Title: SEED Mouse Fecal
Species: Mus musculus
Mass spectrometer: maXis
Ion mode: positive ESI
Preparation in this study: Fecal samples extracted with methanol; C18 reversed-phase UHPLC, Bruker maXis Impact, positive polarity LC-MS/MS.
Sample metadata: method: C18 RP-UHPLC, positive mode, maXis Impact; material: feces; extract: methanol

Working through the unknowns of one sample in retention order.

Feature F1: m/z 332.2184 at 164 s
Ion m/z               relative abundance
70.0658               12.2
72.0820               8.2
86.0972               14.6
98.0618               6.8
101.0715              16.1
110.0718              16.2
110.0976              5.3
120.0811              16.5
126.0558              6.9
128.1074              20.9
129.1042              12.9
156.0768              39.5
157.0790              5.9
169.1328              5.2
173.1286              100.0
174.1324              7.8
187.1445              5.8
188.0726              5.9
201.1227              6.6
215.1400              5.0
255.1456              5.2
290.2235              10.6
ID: Likely formula C15H29N3O5 ([M+H]+, ion C15H30N3O5+). Estimated probability 0.94.
Fragment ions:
- 215.1400 = C10H19N2O3+
- 201.1227 = C9H17N2O3+
- 187.1445 = C9H19N2O2+
- 173.1286 = C8H17N2O2+
- 169.1328 = C9H17N2O+
- 156.0768 = C6H10N3O2+
- 128.1074 = C7H14NO+
- 126.0558 = C6H8NO2+
- 120.0811 = C8H10N+
- 110.0976 = C7H12N+
- 110.0718 = C5H8N3+
- 101.0715 = C4H9N2O+
- 86.0972 = C5H12N+
- 72.0820 = C4H10N+
- 70.0658 = C4H8N+
Candidates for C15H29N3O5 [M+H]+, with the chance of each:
- Thr-Val-Ile, CCC(C)C(NC(=O)C(NC(=O)C(N)C(C)O)C(C)C)C(=O)O: 19%
- Thr-Val-Leu, CC(C)CC(NC(=O)C(NC(=O)C(N)C(C)O)C(C)C)C(=O)O: 17%
- other: 64%

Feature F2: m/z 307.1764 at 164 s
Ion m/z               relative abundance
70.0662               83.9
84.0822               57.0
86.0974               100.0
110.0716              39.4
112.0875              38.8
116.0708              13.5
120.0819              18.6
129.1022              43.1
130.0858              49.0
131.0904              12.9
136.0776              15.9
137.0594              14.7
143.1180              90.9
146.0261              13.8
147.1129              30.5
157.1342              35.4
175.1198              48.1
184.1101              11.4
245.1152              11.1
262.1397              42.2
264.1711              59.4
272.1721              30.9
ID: Neutral losses: HNCO to 264.1711. Small ions: 116.0708 C5H10NO2+, 86.0974 C5H12N+, 84.0822 C5H10N+, 70.0662 C4H8N+. No confident formula. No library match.

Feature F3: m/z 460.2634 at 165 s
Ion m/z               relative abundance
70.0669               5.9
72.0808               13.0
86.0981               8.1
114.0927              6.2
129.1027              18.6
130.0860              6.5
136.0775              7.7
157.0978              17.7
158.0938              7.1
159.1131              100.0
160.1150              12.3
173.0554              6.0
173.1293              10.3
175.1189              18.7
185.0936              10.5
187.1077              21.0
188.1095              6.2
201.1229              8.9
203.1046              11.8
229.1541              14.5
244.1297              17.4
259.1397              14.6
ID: Small ions: 114.0927 C6H12NO+, 72.0808 C4H10N+. No confident formula. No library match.

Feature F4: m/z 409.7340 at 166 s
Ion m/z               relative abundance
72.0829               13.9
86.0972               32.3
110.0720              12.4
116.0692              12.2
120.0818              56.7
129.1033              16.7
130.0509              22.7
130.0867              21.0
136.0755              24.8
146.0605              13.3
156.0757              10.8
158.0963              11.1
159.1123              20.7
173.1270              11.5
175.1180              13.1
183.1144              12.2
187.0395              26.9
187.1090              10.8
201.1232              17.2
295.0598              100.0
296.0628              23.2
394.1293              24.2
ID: Small ions: 116.0692 C5H10NO2+, 86.0972 C5H12N+. No confident formula. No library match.

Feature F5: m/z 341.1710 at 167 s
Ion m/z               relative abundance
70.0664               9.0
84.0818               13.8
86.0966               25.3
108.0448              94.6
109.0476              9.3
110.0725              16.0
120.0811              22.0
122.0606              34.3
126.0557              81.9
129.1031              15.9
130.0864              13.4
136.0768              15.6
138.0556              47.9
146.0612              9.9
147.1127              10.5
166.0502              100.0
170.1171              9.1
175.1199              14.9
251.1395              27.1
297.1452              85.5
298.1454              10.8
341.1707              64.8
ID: Tentative composition C16H25N2O6+. May be an in-source fragment. Estimated probability 0.84.
Fragment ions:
- 341.1707 = C16H25N2O6+ (precursor)
- 297.1452 = C14H21N2O5+
- 251.1395 = C13H19N2O3+
- 170.1171 = C9H16NO2+
- 166.0502 = C8H8NO3+
- 147.1127 = C6H15N2O2+
- 146.0612 = C9H8NO+
- 138.0556 = C7H8NO2+
- 136.0768 = C8H10NO+
- 130.0864 = C6H12NO2+
- 129.1031 = C6H13N2O+
- 126.0557 = C6H8NO2+
- 122.0606 = C7H8NO+
- 120.0811 = C8H10N+
- 108.0448 = C6H6NO+
- 86.0966 = C5H12N+
- 84.0818 = C5H10N+
- 70.0664 = C4H8N+

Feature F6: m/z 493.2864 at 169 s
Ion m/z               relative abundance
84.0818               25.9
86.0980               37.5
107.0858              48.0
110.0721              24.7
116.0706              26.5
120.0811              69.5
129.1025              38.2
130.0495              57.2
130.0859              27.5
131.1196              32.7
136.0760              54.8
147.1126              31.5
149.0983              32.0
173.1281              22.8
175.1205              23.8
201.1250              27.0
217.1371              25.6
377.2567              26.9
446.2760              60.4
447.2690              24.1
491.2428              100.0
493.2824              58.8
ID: Small ions: 116.0706 C5H10NO2+, 107.0858 C8H11+, 86.0980 C5H12N+, 84.0818 C5H10N+. No confident formula. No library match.

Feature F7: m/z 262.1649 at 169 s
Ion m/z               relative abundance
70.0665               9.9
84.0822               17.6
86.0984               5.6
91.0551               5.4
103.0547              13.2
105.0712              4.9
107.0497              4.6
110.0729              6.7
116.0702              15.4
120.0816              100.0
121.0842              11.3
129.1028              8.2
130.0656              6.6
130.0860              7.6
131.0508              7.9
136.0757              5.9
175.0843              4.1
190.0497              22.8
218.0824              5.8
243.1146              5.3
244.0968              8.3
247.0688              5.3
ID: Likely formula C12H23NO5 ([M+H]+, ion C12H24NO5+). This scan alone may not settle the call. Estimated probability 0.83.
Fragment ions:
- 136.0757 = C8H10NO+
- 130.0860 = C6H12NO2+
- 130.0656 = C9H8N+
- 120.0816 = C8H10N+
- 116.0702 = C5H10NO2+
- 107.0497 = C7H7O+
- 105.0712 = C8H9+
- 103.0547 = C8H7+
- 91.0551 = C7H7+
- 84.0822 = C5H10N+
- 70.0665 = C4H8N+

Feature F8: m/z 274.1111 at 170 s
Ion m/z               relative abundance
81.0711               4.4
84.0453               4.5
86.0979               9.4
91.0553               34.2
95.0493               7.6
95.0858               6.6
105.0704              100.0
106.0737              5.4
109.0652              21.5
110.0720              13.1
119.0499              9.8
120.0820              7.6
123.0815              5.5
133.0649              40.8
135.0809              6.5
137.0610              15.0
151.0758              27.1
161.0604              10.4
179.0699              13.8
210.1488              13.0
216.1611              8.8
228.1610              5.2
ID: Small ions: 95.0858 C7H11+, 86.0979 C5H12N+. Ranked ion formulas (unconfirmed): C12H20NO4S+ 0.13. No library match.

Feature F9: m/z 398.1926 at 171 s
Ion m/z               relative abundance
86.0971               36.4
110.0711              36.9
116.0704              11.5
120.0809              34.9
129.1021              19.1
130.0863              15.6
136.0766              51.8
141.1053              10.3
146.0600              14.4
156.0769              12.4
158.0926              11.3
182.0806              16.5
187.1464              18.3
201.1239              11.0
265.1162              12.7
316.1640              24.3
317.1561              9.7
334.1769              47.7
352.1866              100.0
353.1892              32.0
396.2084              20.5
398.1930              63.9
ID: Neutral losses: CH2O2 to 352.1866, CH2O2 + H2O to 334.1769. Small ions: 116.0704 C5H10NO2+, 86.0971 C5H12N+. No confident formula. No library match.

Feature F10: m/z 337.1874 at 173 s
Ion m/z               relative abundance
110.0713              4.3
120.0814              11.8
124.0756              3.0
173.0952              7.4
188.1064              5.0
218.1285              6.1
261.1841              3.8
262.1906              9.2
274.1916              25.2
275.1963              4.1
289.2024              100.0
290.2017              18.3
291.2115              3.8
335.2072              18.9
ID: Probably not a sample metabolite as such: calcium adduct ion, CaC18H33OS+. Estimated probability 0.51.

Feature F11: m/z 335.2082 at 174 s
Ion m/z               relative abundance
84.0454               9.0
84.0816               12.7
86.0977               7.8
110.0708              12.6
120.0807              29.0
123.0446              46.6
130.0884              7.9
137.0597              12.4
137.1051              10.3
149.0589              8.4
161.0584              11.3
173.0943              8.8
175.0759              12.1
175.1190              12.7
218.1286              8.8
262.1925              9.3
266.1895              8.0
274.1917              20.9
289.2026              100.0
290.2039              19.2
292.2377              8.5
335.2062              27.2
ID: Neutral losses: CH2O2 to 289.2026. Small ions: 86.0977 C5H12N+, 84.0816 C5H10N+, 84.0454 C4H6NO+. Ranked ion formulas (unconfirmed): C14H31N4O3S+ 0.10. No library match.

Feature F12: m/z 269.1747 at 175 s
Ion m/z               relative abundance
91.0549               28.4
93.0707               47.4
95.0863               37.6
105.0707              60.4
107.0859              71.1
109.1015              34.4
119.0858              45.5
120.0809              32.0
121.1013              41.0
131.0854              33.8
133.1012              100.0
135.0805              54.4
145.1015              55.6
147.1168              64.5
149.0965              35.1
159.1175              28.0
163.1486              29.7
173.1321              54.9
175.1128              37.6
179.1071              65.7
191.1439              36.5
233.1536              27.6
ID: Neutral losses: 2 H2O to 233.1536. Small ions: 163.1486 C12H19+, 109.1015 C8H13+, 107.0859 C8H11+, 95.0863 C7H11+, 93.0707 C7H9+. No confident formula. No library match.

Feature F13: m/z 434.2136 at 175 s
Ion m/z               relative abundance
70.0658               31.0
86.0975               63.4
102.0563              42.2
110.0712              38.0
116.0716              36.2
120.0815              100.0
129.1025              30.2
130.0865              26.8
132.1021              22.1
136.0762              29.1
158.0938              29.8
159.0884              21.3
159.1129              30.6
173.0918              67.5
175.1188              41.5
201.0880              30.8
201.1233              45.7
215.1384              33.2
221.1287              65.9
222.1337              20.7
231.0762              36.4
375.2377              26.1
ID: Small ions: 116.0716 C5H10NO2+, 102.0563 C4H8NO2+, 86.0975 C5H12N+, 70.0658 C4H8N+. No confident formula. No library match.

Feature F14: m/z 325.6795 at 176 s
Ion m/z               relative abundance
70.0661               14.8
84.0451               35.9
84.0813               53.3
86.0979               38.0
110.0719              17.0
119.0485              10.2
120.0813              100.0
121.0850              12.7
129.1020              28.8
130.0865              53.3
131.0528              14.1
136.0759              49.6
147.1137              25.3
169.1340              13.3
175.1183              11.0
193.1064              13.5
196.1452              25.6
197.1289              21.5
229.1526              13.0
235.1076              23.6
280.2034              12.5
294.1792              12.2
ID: Small ions: 86.0979 C5H12N+, 84.0813 C5H10N+, 84.0451 C4H6NO+, 70.0661 C4H8N+. No confident formula. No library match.

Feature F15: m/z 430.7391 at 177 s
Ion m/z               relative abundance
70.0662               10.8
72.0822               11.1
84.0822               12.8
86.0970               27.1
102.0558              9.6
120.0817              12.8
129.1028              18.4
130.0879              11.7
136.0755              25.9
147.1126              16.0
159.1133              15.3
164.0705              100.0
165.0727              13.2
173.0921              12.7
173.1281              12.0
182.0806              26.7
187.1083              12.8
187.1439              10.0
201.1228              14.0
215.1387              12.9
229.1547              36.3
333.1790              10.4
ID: Small ions: 102.0558 C4H8NO2+, 86.0970 C5H12N+, 84.0822 C5H10N+, 72.0822 C4H10N+, 70.0662 C4H8N+. No confident formula. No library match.

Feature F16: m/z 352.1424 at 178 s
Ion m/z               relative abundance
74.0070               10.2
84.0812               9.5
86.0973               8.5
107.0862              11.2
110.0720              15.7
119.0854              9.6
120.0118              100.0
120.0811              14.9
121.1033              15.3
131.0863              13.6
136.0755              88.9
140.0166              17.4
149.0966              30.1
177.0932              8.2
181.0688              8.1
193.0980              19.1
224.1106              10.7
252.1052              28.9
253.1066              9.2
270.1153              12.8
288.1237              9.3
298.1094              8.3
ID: Likely formula C14H25NO7S ([M+H]+, ion C14H26NO7S+). This scan alone may not settle the call. Estimated probability 0.73.
Fragment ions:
- 298.1094 = C14H20NO4S+
- 288.1237 = C13H22NO4S+
- 270.1153 = C13H20NO3S+
- 177.0932 = C8H17O2S+
- 149.0966 = C10H13O+
- 136.0755 = C8H10NO+
- 131.0863 = C10H11+
- 120.0811 = C8H10N+
- 120.0118 = C3H6NO2S+
- 119.0854 = C9H11+
- 107.0862 = C8H11+
- 86.0973 = C5H12N+
- 84.0812 = C5H10N+
- 74.0070 = C2H4NS+

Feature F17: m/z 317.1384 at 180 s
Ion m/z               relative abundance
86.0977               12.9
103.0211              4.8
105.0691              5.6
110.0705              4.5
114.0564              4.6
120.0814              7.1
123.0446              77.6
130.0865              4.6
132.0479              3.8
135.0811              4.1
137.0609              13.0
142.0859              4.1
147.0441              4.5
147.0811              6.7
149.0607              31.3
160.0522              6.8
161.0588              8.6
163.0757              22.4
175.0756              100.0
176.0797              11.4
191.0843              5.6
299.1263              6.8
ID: Small ions: 86.0977 C5H12N+. Ranked ion formulas (unconfirmed): C17H22N2O2P+ 0.78. If right, neutral C17H21N2O2P, [M+H]+. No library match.

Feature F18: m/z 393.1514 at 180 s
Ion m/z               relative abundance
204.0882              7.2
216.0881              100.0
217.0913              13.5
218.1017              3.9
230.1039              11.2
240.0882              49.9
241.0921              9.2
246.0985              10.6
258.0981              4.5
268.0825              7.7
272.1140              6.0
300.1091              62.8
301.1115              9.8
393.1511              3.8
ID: [M+H]+ of C16H20N6O6; best candidate, uncertain: COC(=O)NC(C(=O)OC)C(O)Cc1c(C)nc2n(C)c3nc[nH]c3c(=O)n12. Class: Carboxylic acids and derivatives. Estimated probability 0.66.
Fragment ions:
- 393.1511 = C16H21N6O6+ (precursor)
- 300.1091 = C14H14N5O3+
Candidates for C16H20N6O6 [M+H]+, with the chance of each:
- COC(=O)NC(C(=O)OC)C(O)Cc1c(C)nc2n(C)c3nc[nH]c3c(=O)n12: 66%
- COC(=O)NC(CC(O)c1c(C)nc2n(C)c3nc[nH]c3c(=O)n12)C(=O)OC (in silico): 3%
- other: 31%

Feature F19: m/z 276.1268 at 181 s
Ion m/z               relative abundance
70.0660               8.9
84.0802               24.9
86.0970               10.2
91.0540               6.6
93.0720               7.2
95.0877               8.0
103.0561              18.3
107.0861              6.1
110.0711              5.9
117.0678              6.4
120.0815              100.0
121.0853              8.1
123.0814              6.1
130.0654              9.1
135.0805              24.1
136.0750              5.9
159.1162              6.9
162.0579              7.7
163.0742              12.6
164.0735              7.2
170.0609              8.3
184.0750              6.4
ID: Small ions: 107.0861 C8H11+, 86.0970 C5H12N+, 84.0802 C5H10N+, 70.0660 C4H8N+. No confident formula. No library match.

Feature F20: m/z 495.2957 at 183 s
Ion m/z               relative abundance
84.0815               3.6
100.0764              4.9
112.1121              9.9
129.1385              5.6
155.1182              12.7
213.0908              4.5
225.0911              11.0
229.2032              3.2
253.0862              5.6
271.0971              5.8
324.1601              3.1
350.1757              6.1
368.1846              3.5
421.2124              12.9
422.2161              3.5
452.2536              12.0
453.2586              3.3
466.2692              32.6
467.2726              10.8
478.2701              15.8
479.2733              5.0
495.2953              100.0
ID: Likely formula C28H38N4O4 ([M+H]+, ion C28H39N4O4+). Class: Macrolactams. Estimated probability 0.77.
Fragment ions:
- 495.2953 = C28H39N4O4+ (precursor)
- 478.2701 = C28H36N3O4+
- 466.2692 = C27H36N3O4+
- 452.2536 = C26H34N3O4+
- 421.2124 = C25H29N2O4+
- 368.1846 = C22H26NO4+
- 350.1757 = C22H24NO3+
- 324.1601 = C20H22NO3+
- 253.0862 = C16H13O3+
- 229.2032 = C11H25N4O+
- 225.0911 = C15H13O2+
- 213.0908 = C14H13O2+
- 155.1182 = C8H15N2O+
- 129.1385 = C7H17N2+
- 112.1121 = C7H14N+
- 100.0764 = C5H10NO+
- 84.0815 = C5H10N+
Candidates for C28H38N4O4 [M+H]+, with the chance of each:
- O=C1CC2NCCCNCCCCN(CCCN1)C(=O)CCc1ccc(O)c(c1)Oc1ccc2cc1 (in silico): 17%
- other: 83%

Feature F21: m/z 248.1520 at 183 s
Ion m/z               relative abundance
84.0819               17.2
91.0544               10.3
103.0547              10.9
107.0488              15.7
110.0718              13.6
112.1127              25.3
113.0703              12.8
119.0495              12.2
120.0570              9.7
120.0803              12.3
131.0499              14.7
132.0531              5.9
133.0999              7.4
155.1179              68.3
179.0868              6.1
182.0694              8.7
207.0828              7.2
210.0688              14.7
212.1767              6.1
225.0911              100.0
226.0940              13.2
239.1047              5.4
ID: Small ions: 112.1127 C7H14N+, 84.0819 C5H10N+. No confident formula. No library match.

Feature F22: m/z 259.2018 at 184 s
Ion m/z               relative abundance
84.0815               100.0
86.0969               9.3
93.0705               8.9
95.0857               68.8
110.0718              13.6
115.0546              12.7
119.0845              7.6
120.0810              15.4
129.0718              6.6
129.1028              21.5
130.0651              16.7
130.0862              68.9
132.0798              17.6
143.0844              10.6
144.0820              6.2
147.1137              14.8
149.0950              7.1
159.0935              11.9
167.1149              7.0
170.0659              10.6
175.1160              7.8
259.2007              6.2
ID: Tentative composition C13H27N2O3+. This scan alone may not settle the call. Estimated probability 0.60.
Fragment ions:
- 259.2007 = C13H27N2O3+ (precursor)
- 149.0950 = C10H13O+
- 147.1137 = C6H15N2O2+
- 132.0798 = C9H10N+
- 130.0862 = C6H12NO2+
- 130.0651 = C9H8N+
- 129.1028 = C6H13N2O+
- 120.0810 = C8H10N+
- 119.0845 = C9H11+
- 115.0546 = C9H7+
- 95.0857 = C7H11+
- 93.0705 = C7H9+
- 86.0969 = C5H12N+
- 84.0815 = C5H10N+
